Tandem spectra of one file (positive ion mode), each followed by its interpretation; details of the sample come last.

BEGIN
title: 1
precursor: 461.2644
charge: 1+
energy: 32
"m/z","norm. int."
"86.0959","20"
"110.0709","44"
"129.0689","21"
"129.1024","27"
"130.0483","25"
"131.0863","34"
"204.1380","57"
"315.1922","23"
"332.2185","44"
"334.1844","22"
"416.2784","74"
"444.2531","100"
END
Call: Fragments with one fitting formula: 129.1024 C6H13N2O+, 110.0709 C5H8N3+, 86.0959 C5H12N+. Often a marker: 110.0709 (histidine immonium), 86.0959 (leucine or isoleucine immonium); isomers are possible. No confident formula. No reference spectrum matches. Retention 8.8 min.

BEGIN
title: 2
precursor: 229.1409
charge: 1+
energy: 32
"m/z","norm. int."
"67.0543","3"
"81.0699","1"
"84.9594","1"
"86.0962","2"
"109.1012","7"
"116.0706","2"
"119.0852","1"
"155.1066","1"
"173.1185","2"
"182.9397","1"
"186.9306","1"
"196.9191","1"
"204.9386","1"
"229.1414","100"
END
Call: Likely inorganic or metal-containing ion. This scan alone may not settle the call. (p = 0.78). Retention 8.9 min.

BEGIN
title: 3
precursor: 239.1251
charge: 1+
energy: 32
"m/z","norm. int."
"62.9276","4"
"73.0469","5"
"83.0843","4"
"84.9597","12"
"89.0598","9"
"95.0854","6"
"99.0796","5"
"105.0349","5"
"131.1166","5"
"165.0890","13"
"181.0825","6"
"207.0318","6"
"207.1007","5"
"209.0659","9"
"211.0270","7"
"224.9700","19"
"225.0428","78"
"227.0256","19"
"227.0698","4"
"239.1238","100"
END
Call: Likely siloxane background ion. (p = 0.95). Retention 8.8 min.

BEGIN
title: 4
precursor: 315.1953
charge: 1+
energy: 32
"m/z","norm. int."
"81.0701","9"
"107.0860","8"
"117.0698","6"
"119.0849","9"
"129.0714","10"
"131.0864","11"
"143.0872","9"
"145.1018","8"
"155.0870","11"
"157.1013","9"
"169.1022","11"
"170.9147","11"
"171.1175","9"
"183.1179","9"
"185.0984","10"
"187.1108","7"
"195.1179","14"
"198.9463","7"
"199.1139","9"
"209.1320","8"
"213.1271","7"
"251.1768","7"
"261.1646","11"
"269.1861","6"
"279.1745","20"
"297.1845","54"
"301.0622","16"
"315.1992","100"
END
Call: Losses from the precursor: H2O to 297.1845, 2 H2O to 279.1745, 3 H2O to 261.1646. Fragments with one fitting formula: 171.1175 C13H15+, 157.1013 C12H13+, 145.1018 C11H13+, 117.0698 C9H9+, 107.0860 C8H11+, 81.0701 C6H9+. No confident formula. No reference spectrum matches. Retention 8.8 min.

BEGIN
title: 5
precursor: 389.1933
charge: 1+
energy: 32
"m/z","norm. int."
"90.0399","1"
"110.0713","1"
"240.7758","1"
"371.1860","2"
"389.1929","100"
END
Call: Tentative composition C20H30NaO6+. This scan alone may not settle the call. Retention 8.8 min.

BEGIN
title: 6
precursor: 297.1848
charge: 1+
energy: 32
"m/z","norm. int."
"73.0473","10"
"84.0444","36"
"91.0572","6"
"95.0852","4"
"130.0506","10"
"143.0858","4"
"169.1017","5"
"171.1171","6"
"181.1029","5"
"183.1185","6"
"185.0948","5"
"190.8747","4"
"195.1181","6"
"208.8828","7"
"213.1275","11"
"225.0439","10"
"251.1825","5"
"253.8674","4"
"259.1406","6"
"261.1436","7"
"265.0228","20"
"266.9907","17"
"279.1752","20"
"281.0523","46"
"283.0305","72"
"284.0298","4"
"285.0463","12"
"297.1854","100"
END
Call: The ion is C20H25O2+. This scan alone may not settle the call. The spectrum may be mixed. Retention 8.8 min.

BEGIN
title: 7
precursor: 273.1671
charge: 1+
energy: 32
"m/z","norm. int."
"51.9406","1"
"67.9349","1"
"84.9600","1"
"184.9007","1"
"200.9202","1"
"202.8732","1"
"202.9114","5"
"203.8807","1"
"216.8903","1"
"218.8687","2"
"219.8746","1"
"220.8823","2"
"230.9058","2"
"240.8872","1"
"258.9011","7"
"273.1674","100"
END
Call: Likely inorganic or metal-containing ion. (p = 0.80). Retention 8.8 min.

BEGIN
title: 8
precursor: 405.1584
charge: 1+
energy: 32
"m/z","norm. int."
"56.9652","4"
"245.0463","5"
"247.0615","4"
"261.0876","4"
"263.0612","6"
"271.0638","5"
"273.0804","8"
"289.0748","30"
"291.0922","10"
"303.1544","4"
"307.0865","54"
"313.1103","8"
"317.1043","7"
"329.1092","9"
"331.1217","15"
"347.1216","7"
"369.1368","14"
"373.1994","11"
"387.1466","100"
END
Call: Formula candidates: C19H22FN4O5+ (77% of fragment height). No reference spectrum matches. The spectrum may be mixed. Retention 8.9 min.

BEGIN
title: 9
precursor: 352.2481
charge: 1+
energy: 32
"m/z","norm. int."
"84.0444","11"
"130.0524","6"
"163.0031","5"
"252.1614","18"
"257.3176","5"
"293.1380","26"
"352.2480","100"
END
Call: The ion is C20H34NO4+. This scan alone may not settle the call. The spectrum may be mixed. Retention 8.8 min.

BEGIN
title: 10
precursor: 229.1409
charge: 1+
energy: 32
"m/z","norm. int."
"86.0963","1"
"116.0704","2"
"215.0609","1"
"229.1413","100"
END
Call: Likely inorganic or metal-containing ion. This scan alone may not settle the call. (p = 0.78). Retention 8.8 min.

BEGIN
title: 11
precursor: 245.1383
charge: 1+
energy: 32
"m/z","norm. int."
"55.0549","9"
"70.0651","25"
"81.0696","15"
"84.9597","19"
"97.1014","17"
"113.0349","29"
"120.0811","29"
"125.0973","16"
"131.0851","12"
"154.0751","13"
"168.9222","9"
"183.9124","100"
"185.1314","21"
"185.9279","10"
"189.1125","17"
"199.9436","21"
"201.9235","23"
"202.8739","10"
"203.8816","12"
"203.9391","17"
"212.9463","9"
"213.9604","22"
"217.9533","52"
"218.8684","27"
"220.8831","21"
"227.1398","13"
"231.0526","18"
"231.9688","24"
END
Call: Fragments with one fitting formula: 120.0811 C8H10N+, 97.1014 C7H13+, 81.0696 C6H9+, 70.0651 C4H8N+. Often a marker: 120.0811 (phenylalanine immonium), 70.0651 (proline immonium); isomers are possible. No confident formula. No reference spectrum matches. The spectrum may be mixed. Retention 8.8 min.

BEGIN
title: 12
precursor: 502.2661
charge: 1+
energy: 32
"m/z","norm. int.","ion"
"84.0451","4",""
"86.0957","5","C5H12N+"
"152.0568","100","C5H6N5O+"
"178.0719","10",""
"448.2194","3",""
"466.2437","24","C25H32N5O4+ loss of 2 H2O"
"484.2565","61","C25H34N5O5+ loss of H2O"
END
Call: Likely formula C25H35N5O6 ([M+H]+, ion C25H36N5O6+). (p = 0.75). Retention 8.8 min.
Possible structures for C25H35N5O6 [M+H]+ (probability): 16% O=C(CCCC=CCC1C(=O)CC(O)C1C=CC(O)CCCCCO)Nc1nc2[nH]cnc2c(=O)[nH]1 (in silico); 84% something else

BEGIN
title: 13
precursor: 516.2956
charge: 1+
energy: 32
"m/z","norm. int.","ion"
"69.0696","1","C5H9+"
"84.0445","1","C4H6NO+"
"95.0967","1",""
"117.0692","1","C9H9+"
"119.0484","2","C8H7O+"
"121.0647","1","C8H9O+"
"123.0437","2","C7H7O2+"
"128.8364","1",""
"129.0635","1",""
"129.1028","1",""
"136.0758","2","C8H10NO+"
"147.0441","1","C9H7O2+"
"222.1513","2",""
"236.1646","1","C14H22NO2+"
"294.1772","1",""
"334.2397","1",""
"340.1930","3",""
"352.2491","1","C20H34NO4+"
"386.1971","1","C22H28NO5+"
"400.2102","1",""
"452.2762","4","C25H40O7+•"
"456.2368","1","C26H34NO6+ loss of C3H8O"
"470.2885","9",""
"498.2866","5","C29H40NO6+ loss of H2O"
"516.2957","100","C29H42NO7+ precursor"
END
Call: Likely formula C29H41NO7 ([M+H]+, ion C29H42NO7+). (p = 0.91). Retention 8.8 min.

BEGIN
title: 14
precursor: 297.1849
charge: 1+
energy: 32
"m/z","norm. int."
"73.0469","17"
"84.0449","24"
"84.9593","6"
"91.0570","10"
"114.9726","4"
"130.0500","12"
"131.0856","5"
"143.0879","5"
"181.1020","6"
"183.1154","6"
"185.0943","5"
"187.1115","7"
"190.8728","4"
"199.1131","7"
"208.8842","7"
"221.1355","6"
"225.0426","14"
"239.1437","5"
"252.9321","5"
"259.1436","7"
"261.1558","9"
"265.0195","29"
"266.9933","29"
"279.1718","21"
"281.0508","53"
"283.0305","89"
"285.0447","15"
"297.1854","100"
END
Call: The ion is C20H25O2+. This scan alone may not settle the call. Much of the strong signal is not assigned to this ion. The spectrum may be mixed. Retention 8.9 min.

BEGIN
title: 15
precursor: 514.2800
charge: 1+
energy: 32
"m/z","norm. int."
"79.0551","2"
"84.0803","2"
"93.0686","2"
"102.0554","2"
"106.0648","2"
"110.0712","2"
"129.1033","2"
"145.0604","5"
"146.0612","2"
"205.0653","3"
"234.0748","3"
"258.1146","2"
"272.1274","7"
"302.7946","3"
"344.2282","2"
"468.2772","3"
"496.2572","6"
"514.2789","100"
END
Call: Tentative composition C29H40NO7+. This scan alone may not settle the call. Retention 8.8 min.

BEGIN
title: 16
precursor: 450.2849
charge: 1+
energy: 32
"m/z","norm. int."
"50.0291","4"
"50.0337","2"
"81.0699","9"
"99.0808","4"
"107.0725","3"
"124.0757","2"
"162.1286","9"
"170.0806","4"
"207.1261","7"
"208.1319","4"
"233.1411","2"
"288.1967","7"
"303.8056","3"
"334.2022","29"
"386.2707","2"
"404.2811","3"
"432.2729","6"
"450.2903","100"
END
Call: Fragments with one fitting formula: 124.0757 C7H10NO+, 99.0808 C6H11O+, 81.0699 C6H9+. No confident formula. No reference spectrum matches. Retention 8.8 min.

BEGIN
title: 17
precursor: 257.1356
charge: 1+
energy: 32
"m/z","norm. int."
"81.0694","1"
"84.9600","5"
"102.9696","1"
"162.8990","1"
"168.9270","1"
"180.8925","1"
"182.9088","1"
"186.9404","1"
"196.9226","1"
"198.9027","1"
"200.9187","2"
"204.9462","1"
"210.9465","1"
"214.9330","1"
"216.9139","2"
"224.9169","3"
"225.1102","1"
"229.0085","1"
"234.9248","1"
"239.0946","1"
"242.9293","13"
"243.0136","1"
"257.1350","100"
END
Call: Likely inorganic or metal-containing ion. (p = 0.80) The spectrum may be mixed. Retention 8.9 min.

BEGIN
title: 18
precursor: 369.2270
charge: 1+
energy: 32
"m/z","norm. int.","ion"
"81.0702","46","C6H9+"
"100.9817","48",""
"109.1013","56","C8H13+"
"135.1171","77","C10H15+"
"147.1163","76","C11H15+"
"161.1329","100","C12H17+"
"189.0489","49",""
END
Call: Tentative composition C20H33O6+. (p = 0.69). Retention 8.8 min.
Possible structures for C20H32O6 [M+H]+ (probability): 12% CC(=O)OCCC1(C)CC(OC(C)=O)C(OC(C)=O)C2CC(C)(C)CC21; 88% something else

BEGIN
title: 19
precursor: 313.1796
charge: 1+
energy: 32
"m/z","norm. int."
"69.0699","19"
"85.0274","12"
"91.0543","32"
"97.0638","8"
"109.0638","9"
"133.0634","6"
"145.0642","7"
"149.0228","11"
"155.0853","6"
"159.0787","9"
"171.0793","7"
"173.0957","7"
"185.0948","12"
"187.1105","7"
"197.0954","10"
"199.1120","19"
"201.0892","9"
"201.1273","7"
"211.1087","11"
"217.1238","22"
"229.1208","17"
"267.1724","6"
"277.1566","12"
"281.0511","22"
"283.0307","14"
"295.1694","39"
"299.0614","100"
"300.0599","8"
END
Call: Losses from the precursor: H2O to 295.1694. Fragments with one fitting formula: 155.0853 C12H11+, 91.0543 C7H7+, 69.0699 C5H9+. Often a marker: 91.0543 (benzyl or tropylium); isomers are possible. No confident formula. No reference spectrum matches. The spectrum may be mixed. Retention 8.9 min.

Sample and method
Acquired on: Thermo Q Exactive HF-X Orbitrap
Run type: pooled QC
This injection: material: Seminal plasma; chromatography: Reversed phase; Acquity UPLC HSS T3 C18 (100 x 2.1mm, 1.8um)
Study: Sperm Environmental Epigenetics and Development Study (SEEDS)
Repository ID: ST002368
